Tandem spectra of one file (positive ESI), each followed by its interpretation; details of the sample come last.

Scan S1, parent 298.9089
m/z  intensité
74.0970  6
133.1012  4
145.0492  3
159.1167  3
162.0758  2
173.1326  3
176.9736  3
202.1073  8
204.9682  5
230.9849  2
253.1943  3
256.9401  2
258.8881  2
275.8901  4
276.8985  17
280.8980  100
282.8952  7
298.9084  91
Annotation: Neutral losses: H2O to 280.8980. Small ions: 74.0970 C4H12N+. RT = 0.7 min

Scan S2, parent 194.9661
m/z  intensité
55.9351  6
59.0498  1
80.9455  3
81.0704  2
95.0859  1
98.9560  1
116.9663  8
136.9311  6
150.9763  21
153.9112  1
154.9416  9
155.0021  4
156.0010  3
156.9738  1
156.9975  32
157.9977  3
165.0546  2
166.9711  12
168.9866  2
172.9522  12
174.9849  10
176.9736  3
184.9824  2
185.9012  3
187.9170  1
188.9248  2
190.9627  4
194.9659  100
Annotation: Neutral losses: CO to 166.9711, CO2 to 150.9763. RT = 0.7 min

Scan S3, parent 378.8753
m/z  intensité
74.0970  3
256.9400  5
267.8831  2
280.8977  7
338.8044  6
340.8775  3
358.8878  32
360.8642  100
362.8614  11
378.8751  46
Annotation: Likely inorganic or metal-containing ion. Confidence 0.80. RT = 0.7 min

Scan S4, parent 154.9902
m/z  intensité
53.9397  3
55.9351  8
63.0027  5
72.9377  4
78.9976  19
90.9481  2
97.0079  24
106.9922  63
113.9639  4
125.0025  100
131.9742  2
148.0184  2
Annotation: Reads as iron adduct ion (FeC4H7N2O+). A better scan would help confirm this. Confidence 0.89. RT = 0.7 min

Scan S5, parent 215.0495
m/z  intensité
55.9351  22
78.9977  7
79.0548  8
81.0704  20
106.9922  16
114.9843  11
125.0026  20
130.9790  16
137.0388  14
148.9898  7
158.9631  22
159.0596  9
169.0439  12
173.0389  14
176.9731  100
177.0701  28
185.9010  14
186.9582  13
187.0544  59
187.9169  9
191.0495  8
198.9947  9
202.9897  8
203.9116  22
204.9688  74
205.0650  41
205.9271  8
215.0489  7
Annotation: Neutral losses: CO to 187.0544, C2H2O to 173.0389, CH2O2 to 169.0439. Small ions: 81.0704 C6H9+, 79.0548 C6H7+. RT = 0.7 min

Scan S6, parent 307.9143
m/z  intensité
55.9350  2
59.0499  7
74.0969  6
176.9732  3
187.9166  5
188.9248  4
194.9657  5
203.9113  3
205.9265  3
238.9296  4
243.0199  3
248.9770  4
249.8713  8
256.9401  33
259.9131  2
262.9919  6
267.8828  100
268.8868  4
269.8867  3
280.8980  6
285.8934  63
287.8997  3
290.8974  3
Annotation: Likely inorganic or metal-containing ion. Confidence 0.80. RT = 0.7 min

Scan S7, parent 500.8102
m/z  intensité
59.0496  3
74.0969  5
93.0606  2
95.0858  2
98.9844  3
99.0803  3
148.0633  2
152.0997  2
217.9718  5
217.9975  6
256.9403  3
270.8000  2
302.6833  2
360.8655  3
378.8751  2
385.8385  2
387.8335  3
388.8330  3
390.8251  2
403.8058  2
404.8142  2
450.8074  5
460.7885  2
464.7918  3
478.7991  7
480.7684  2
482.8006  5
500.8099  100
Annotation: Likely inorganic or metal-containing ion. Confidence 0.65. RT = 0.7 min

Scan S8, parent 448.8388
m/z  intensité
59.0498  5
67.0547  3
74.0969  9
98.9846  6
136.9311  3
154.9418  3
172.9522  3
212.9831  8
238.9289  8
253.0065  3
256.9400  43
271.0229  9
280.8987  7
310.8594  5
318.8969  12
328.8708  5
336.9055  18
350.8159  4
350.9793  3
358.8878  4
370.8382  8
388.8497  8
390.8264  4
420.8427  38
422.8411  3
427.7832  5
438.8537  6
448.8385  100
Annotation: Likely inorganic or metal-containing ion. Confidence 0.80. RT = 0.7 min

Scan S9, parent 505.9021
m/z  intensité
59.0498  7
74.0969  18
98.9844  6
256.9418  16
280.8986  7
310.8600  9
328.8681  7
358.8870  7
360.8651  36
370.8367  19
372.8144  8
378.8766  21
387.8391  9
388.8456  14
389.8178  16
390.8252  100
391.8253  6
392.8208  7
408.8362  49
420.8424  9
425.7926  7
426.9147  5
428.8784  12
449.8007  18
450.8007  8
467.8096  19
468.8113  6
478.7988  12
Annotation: Likely inorganic or metal-containing ion. Confidence 0.80. RT = 0.7 min

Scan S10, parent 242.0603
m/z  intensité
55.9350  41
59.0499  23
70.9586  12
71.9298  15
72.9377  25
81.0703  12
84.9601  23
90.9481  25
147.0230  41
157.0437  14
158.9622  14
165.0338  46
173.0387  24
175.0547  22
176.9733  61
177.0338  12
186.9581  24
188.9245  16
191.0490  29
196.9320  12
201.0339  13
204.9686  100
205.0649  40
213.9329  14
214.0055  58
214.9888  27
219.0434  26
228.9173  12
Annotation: Small ions: 81.0703 C6H9+. RT = 0.7 min

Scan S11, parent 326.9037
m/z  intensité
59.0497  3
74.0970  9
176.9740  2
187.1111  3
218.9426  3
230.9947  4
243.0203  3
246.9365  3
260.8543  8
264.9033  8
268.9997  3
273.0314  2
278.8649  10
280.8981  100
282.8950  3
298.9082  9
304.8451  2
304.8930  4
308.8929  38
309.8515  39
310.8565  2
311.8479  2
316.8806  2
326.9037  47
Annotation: Likely inorganic or metal-containing ion. Confidence 0.80. RT = 0.7 min

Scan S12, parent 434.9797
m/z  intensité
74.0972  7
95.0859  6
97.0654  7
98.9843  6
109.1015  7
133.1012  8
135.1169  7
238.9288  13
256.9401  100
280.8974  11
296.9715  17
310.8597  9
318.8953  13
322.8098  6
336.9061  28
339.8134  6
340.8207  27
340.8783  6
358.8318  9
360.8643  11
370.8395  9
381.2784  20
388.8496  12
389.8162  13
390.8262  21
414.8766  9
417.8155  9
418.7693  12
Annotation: Likely inorganic or metal-containing ion. Confidence 0.80. RT = 0.7 min

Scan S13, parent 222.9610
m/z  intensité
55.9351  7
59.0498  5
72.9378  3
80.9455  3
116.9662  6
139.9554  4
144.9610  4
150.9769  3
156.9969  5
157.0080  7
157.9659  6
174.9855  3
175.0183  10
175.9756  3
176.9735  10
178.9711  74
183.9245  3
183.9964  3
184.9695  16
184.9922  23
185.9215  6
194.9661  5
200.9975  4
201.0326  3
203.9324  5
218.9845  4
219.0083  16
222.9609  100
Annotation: Likely inorganic or metal-containing ion. Confidence 0.80. RT = 0.8 min

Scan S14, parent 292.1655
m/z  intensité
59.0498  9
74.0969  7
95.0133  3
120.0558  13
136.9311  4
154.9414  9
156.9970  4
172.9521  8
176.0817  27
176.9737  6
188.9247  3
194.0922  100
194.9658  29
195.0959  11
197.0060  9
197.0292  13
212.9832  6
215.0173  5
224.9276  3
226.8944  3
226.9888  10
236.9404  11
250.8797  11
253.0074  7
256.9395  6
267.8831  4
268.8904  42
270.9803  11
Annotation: C15H22N3O3+; most likely C15H21N3O3 as [M+H]+. No structure assigned. Confidence 0.82. RT = 0.8 min.
Peaks: m/z 59.0498 C3H7O+; m/z 74.0969 C4H12N+; m/z 120.0558 C6H6N3+; m/z 176.0817 C9H10N3O+; m/z 194.0922 C9H12N3O2+ (C6H10O lost)

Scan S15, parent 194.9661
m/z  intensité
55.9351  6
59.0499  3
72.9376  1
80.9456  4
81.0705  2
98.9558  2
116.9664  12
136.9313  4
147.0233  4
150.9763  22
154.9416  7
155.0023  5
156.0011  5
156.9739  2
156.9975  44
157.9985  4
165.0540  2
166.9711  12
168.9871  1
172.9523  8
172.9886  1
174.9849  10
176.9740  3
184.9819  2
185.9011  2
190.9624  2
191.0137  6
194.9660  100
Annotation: Neutral losses: CO to 166.9711, CO2 to 150.9763. RT = 0.8 min

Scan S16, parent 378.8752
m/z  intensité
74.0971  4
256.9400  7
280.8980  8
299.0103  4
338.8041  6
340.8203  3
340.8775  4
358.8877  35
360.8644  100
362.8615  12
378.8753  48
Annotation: Likely inorganic or metal-containing ion. Confidence 0.80. RT = 0.8 min

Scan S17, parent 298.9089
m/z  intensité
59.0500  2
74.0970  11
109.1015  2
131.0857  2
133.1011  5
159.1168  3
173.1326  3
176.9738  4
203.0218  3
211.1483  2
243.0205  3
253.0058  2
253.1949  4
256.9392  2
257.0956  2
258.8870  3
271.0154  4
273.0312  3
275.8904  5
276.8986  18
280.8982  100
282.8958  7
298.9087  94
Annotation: Neutral losses: H2O to 280.8982. Small ions: 74.0970 C4H12N+. RT = 0.8 min

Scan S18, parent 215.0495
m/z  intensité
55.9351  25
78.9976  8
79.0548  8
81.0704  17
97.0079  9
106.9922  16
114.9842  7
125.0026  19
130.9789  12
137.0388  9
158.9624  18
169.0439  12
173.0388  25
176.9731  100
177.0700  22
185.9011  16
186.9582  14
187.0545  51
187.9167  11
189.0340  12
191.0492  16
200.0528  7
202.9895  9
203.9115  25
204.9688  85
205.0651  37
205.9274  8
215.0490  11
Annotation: Neutral losses: CO to 187.0545, C2H2O to 173.0388, CH2O2 to 169.0439. Small ions: 81.0704 C6H9+, 79.0548 C6H7+. RT = 0.8 min

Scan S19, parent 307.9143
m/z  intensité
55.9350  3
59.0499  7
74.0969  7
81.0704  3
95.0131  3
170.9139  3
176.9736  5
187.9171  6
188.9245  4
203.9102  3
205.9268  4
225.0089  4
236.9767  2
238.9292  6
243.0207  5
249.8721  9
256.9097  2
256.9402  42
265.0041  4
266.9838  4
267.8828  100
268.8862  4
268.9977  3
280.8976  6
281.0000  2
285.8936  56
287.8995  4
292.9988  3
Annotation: Likely inorganic or metal-containing ion. Confidence 0.80. RT = 0.8 min

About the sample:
Source given for the study: environmental samples
Mass spectrometer: Q Exactive HF
Preparation in this study: Soil extracts analysed by LC-MS/MS on a Q Exactive HF in positive mode.
This injection: method: positive mode LC-MS/MS, Q Exactive HF; material: forest soil; setting: forest
Data set: Tuebingen Forest Soil Meta-Metabolome
Tags: Soil, Meta-Metabolome
